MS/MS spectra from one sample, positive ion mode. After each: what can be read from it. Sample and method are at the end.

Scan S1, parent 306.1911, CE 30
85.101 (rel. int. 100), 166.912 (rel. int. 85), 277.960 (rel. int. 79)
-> Tentative composition C14H28NO6+. Eluted at 2.6 min.

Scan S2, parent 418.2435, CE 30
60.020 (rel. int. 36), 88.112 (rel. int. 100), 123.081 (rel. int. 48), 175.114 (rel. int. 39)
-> Tentative composition C20H36NO8+. A better scan would help confirm this. Confidence 0.89. Eluted at 2.6 min.
Peak assignments: 123.081: C8H11O+; 88.112: C5H14N+

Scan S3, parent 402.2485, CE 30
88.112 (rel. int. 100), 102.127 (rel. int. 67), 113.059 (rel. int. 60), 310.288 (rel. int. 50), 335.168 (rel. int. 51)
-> Tentative composition C20H36NO7+. A better scan would help confirm this. Confidence 0.80. The spectrum may be mixed. Eluted at 2.6 min.
Peak assignments: 113.059: C6H9O2+; 102.127: C6H16N+; 88.112: C5H14N+

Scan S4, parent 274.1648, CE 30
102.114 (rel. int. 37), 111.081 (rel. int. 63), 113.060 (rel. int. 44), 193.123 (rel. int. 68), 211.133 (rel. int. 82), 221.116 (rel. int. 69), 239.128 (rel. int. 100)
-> Likely formula C13H20O5 ([M+NH4]+, ion C13H24NO5+). Confidence 0.97. Eluted at 2.6 min.
Peak assignments: 211.133: C12H19O3+; 193.123: C12H17O2+; 113.060: C6H9O2+; 111.081: C7H11O+

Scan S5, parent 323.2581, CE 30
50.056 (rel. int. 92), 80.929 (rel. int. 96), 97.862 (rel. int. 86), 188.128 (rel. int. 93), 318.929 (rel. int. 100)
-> The ion is C20H35O3+. A better scan would help confirm this. Some main peaks are unassigned, so the spectrum may be mixed. The spectrum may be mixed. Eluted at 2.6 min.

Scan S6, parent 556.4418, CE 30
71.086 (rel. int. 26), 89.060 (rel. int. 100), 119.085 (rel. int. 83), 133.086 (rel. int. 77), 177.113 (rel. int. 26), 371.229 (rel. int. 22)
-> [M+NH4]+ of C28H58O9; probably Octaethylene glycol monododecyl ether, CCCCCCCCCCCCOCCOCCOCCOCCOCCOCCOCCOCCO or a near isomer. Confidence 0.77. Eluted at 2.6 min.
Structure candidates for C28H58O9 [M+NH4]+, most likely first: Octaethylene glycol monododecyl ether, CCCCCCCCCCCCOCCOCCOCCOCCOCCOCCOCCOCCO (77%); not listed (23%)
Peak assignments: 177.113: C8H17O4+; 133.086: C6H13O3+; 119.085: C9H11+; 89.060: C4H9O2+; 71.086: C5H11+

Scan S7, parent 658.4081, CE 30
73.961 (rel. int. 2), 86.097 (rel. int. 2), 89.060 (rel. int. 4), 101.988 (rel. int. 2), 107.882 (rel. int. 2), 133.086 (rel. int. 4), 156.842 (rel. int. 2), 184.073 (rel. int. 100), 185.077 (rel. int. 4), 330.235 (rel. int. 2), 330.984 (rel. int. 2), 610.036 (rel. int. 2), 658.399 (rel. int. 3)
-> Tentatively the lipid PS O-28:4 (C34H60NO9P, [M+H]+). Confidence 0.57. Eluted at 2.6 min.
Peak assignments: 658.399: precursor; 184.073: C5H15NO4P+

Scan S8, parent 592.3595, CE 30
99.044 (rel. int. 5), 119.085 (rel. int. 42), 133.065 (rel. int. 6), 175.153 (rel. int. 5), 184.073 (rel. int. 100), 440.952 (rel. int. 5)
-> Low-mass fragments fit 119.085 C9H11+, 99.044 C5H7O2+. Tentative formulas, best first: C31H50N3O8+, score 0.22. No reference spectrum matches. Eluted at 2.6 min.

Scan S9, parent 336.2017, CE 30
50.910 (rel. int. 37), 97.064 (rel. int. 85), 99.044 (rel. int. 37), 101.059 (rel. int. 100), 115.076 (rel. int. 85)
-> Tentative composition C15H30NO7+. This ion alone may not settle the call. Confidence 0.85. Eluted at 2.6 min.
Peak assignments: 115.076: C6H11O2+; 101.059: C5H9O2+; 99.044: C5H7O2+; 97.064: C6H9O+

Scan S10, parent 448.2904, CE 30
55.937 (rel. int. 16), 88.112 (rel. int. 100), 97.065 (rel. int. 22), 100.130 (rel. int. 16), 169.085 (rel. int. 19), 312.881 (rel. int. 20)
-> Low-mass fragments fit 97.065 C6H9O+, 88.112 C5H14N+. Formula: undetermined. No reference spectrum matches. Eluted at 2.6 min.

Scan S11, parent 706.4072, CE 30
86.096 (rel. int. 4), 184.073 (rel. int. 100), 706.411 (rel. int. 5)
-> Tentative composition C38H61NO9P+. This ion alone may not settle the call. Confidence 0.72. The spectrum may be mixed. Eluted at 2.6 min.
Peak assignments: 706.411: precursor; 184.073: C5H15NO4P+

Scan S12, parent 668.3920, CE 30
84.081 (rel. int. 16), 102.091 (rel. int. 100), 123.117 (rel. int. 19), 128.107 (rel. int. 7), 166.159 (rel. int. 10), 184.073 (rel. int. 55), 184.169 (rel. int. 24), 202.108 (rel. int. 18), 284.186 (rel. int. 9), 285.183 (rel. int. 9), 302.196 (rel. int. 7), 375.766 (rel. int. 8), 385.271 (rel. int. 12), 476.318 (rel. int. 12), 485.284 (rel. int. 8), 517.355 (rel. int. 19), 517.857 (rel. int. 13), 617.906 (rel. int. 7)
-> Low-mass fragments fit 166.159 C11H20N+, 123.117 C9H15+, 102.091 C5H12NO+, 84.081 C5H10N+. Often a marker: 84.081 (lysine or pipecolate immonium); isomers are possible. Formula: undetermined. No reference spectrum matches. The spectrum may be mixed. Eluted at 2.6 min.

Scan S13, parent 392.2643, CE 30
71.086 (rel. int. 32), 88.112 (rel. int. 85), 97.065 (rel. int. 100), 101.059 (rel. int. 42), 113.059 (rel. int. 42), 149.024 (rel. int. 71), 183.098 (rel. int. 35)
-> Tentative composition C19H38NO7+. Confidence 0.51. The spectrum may be mixed. Eluted at 2.6 min.
Peak assignments: 149.024: C8H5O3+; 113.059: C6H9O2+; 101.059: C5H9O2+; 97.065: C6H9O+; 88.112: C5H14N+; 71.086: C5H11+

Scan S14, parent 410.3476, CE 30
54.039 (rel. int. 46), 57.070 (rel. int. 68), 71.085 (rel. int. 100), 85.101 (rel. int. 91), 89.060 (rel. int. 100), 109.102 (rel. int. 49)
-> Likely formula C21H44O6 ([M+NH4]+, ion C21H48NO6+). Confidence 0.74. The spectrum may be mixed. Eluted at 2.6 min.
Structure candidates for C21H44O6 [M+NH4]+, most likely first: 2-[2-[2-[2-(2-undecoxyethoxy)ethoxy]ethoxy]ethoxy]ethanol, CCCCCCCCCCCOCCOCCOCCOCCOCCO (30%); CCC(C)CCCCCCCOCCOCCOCCOCCOCCO (5%); not listed (65%)
Peak assignments: 109.102: C8H13+; 85.101: C6H13+; 71.085: C5H11+; 57.070: C4H9+

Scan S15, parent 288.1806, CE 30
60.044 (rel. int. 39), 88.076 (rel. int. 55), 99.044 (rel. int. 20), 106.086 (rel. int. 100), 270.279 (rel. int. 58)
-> Tentative composition C14H26NO5+. Confidence 0.76. The spectrum may be mixed. Eluted at 2.6 min.
Peak assignments: 106.086: C4H12NO2+; 99.044: C5H7O2+; 88.076: C4H10NO+; 60.044: C2H6NO+

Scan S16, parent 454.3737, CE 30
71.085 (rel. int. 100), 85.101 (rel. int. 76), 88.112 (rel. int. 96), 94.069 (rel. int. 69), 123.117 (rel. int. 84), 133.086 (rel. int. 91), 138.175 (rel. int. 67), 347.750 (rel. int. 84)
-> Tentative composition C23H52NO7+. A better scan would help confirm this. Confidence 0.69. The spectrum may be mixed. Eluted at 2.6 min.
Peak assignments: 133.086: C6H13O3+; 123.117: C9H15+; 85.101: C6H13+; 71.085: C5H11+

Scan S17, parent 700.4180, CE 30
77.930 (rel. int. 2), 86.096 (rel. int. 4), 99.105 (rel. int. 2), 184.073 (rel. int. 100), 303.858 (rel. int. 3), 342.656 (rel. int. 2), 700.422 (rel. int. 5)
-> Tentative composition C36H63NO10P+. This ion alone may not settle the call. Confidence 0.58. Eluted at 2.6 min.
Peak assignments: 700.422: precursor; 184.073: C5H15NO4P+; 86.096: C5H12N+

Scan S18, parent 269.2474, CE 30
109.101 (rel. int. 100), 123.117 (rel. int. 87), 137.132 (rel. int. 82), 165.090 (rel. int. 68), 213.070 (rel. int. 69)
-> Tentative composition C17H33O2+. Confidence 0.83. The spectrum may be mixed. Eluted at 2.6 min.
Peak assignments: 137.132: C10H17+; 123.117: C9H15+; 109.101: C8H13+

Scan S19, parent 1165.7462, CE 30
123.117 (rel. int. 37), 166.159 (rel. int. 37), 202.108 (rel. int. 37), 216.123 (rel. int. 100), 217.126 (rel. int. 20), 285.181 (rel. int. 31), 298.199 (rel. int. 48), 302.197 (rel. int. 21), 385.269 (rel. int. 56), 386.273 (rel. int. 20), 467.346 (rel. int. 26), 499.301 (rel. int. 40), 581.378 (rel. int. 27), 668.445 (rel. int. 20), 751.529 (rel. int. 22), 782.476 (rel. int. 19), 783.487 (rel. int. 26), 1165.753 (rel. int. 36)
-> Low-mass fragments fit 166.159 C11H20N+, 123.117 C9H15+. Formula: undetermined. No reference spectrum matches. Eluted at 2.6 min.

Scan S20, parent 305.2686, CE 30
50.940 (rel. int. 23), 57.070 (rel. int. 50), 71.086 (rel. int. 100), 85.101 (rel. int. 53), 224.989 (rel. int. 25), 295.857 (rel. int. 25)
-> Likely formula C17H36O4 ([M+H]+, ion C17H37O4+). Confidence 0.77. Eluted at 2.6 min.
Structure candidates for C17H36O4 [M+H]+, most likely first: 2-[2-(2-undecoxyethoxy)ethoxy]ethanol, CCCCCCCCCCCOCCOCCOCCO (12%); 2-[2-[2-(8-methyldecoxy)ethoxy]ethoxy]ethanol, CCC(C)CCCCCCCOCCOCCOCCO (7%); not listed (81%)
Peak assignments: 85.101: C6H13+; 71.086: C5H11+; 57.070: C4H9+

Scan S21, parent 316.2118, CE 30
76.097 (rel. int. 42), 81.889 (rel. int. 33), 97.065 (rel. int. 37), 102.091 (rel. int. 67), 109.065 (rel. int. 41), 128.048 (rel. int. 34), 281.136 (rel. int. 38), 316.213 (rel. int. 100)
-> The ion is C16H30NO5+. A better scan would help confirm this. Confidence 0.94. The spectrum may be mixed. Eluted at 2.6 min.
Peak assignments: 316.213: precursor; 128.048: C9H6N+; 109.065: C7H9O+; 102.091: C5H12NO+; 97.065: C6H9O+

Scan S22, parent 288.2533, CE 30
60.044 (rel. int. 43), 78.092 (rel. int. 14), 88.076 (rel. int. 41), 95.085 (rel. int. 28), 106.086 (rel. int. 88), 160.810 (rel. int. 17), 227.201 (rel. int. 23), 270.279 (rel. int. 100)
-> The ion is C16H34NO3+. Confidence 0.99. The spectrum may be mixed. Eluted at 2.6 min.
Peak assignments: 227.201: C14H27O2+; 106.086: C4H12NO2+; 95.085: C7H11+; 88.076: C4H10NO+; 60.044: C2H6NO+

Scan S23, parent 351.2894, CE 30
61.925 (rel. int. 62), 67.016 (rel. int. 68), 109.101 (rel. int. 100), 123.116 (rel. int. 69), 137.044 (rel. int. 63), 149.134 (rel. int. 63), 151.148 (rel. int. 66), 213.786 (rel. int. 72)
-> Tentative composition C22H39O3+. The spectrum may be mixed. Eluted at 2.6 min.

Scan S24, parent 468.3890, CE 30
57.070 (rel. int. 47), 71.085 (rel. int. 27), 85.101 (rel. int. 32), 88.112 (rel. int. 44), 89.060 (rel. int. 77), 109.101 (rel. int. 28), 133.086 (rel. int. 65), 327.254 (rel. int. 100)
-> The ion is C24H54NO7+. Confidence 0.97. The spectrum may be mixed. Eluted at 2.6 min.
Peak assignments: 109.101: C8H13+; 85.101: C6H13+; 71.085: C5H11+; 57.070: C4H9+

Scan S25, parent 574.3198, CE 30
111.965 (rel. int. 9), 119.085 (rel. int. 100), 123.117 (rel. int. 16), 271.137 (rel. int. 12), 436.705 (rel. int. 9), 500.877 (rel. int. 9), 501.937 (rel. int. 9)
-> Low-mass fragments fit 123.117 C9H15+, 119.085 C9H11+. Formula: undetermined. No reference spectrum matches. Eluted at 2.6 min.

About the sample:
Species: Caenorhabditis elegans
Instrument: Thermo Orbitrap ID-X Tribrid
This injection: genotype: osm-8(dr170) ptr-23(dr180) double mutant; time: day 1 adult; method: positive mode lipidomics, C18; medium: NGM plates with OP50, 51 mM NaCl; material: whole worms (day 1 adults); sample source: C.Elegans tissue
Study: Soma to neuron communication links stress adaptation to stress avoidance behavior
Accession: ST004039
